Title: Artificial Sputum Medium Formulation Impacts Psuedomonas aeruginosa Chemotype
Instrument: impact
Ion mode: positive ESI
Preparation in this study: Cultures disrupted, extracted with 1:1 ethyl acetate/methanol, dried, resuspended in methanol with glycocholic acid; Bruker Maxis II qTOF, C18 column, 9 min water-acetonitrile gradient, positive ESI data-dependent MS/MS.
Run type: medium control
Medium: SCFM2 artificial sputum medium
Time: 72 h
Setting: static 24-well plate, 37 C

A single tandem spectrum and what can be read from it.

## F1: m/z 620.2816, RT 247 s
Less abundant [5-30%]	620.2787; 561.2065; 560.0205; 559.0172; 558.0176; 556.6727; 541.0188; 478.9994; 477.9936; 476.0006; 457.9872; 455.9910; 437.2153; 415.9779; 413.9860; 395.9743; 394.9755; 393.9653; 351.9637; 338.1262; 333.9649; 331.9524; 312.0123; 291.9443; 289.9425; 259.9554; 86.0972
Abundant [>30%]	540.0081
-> Neutral losses: C3H9N to 561.2065. No formula scored well. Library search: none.
